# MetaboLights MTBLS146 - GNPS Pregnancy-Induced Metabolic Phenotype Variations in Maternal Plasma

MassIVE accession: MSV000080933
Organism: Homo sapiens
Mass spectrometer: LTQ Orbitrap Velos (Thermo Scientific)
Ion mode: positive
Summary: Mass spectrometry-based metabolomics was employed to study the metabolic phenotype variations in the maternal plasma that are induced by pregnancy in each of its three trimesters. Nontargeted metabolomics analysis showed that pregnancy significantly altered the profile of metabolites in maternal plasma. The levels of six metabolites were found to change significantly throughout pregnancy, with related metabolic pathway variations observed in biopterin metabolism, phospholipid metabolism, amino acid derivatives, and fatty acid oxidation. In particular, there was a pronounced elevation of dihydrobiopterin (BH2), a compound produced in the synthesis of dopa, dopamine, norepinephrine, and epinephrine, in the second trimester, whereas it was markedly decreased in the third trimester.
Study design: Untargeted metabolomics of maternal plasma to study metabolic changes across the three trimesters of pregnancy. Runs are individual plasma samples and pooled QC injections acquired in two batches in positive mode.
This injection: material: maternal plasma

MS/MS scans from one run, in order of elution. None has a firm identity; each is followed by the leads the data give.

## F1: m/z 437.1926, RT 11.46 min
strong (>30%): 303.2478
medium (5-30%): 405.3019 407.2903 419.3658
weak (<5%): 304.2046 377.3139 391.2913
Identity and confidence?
Best ion formula, uncertain: C24H30NaO6+. Another ion of the same compound would help confirm this. Much of the strong signal is not assigned to this ion.

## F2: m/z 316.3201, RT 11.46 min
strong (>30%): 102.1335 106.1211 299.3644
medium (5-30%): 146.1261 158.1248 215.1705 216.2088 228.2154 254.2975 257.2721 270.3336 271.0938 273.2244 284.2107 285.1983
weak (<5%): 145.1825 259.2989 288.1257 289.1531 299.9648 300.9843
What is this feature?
Best ion formula, uncertain: C19H42NO2+. A better scan would help confirm this. Much of the strong signal is not assigned to this ion.

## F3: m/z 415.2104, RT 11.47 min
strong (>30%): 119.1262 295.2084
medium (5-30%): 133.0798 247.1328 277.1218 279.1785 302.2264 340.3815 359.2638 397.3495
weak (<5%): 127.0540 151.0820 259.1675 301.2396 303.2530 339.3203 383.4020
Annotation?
Best ion formula, uncertain: C24H31O6+. A better scan would help confirm this. Much of the strong signal is not assigned to this ion.

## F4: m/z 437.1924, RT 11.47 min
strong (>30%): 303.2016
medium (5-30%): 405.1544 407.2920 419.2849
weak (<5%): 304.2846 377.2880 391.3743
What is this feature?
Best ion formula, uncertain: C24H30NaO6+. Another ion of the same compound would help confirm this. Much of the strong signal is not assigned to this ion.

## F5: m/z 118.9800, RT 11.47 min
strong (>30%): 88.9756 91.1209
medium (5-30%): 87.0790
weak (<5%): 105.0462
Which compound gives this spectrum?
Likely inorganic or metal-containing ion. A better scan would help confirm this. Confidence 0.78.

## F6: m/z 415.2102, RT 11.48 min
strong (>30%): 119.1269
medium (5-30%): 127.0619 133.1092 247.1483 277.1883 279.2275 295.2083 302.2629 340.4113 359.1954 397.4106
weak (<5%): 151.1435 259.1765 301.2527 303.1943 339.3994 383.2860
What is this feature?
Best ion formula, uncertain: C24H31O6+. A better scan would help confirm this. Much of the strong signal is not assigned to this ion.

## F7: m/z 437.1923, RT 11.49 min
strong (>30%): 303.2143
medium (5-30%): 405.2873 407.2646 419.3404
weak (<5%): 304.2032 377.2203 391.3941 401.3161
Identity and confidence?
Best ion formula, uncertain: C24H30NaO6+. Another ion of the same compound would help confirm this. Much of the strong signal is not assigned to this ion.

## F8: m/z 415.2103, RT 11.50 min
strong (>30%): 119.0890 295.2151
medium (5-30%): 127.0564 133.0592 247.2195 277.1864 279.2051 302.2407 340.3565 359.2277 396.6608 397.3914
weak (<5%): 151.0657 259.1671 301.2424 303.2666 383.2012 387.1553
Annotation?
Best ion formula, uncertain: C24H31O6+. A better scan would help confirm this. Much of the strong signal is not assigned to this ion.

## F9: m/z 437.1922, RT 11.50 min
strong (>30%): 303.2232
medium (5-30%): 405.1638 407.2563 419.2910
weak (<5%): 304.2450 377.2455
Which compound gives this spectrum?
Best ion formula, uncertain: C24H30NaO6+. Another ion of the same compound would help confirm this. Much of the strong signal is not assigned to this ion.

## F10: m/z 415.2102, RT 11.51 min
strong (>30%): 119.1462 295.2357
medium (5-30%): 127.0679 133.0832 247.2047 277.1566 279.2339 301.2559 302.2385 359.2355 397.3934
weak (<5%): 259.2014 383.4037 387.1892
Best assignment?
Best ion formula, uncertain: C22H32NaO6+. A better scan would help confirm this. Much of the strong signal is not assigned to this ion.

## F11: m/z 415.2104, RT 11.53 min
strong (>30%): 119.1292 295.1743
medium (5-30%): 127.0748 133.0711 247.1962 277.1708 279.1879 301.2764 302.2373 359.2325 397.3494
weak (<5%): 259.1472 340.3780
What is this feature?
Best ion formula, uncertain: C24H31O6+. A better scan would help confirm this. Much of the strong signal is not assigned to this ion.

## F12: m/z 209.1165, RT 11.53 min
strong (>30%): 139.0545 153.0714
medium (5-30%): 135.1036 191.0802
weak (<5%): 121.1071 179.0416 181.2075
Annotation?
Composition C12H17O3+; not identified further. A better scan would help confirm this. Much of the strong signal is not assigned to this ion.

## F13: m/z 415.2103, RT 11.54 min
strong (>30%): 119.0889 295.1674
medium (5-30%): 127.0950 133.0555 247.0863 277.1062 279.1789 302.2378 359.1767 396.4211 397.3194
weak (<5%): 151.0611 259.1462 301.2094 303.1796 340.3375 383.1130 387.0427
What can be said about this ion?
Best ion formula, uncertain: C24H31O6+. A better scan would help confirm this. Much of the strong signal is not assigned to this ion.

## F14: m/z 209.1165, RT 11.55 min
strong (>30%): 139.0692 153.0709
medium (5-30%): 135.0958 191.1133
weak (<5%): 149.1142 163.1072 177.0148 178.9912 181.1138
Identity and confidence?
Best ion formula, uncertain: C12H17O3+. A better scan would help confirm this.

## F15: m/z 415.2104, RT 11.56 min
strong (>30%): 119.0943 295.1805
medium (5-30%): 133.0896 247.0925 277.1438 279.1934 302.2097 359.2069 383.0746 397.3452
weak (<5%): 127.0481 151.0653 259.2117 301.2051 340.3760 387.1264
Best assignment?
Best ion formula, uncertain: C24H31O6+. A better scan would help confirm this. Much of the strong signal is not assigned to this ion.

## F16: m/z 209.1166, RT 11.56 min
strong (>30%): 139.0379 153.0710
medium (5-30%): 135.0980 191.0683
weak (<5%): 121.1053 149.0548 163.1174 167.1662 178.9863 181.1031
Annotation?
Composition C12H17O3+; not identified further. A better scan would help confirm this.
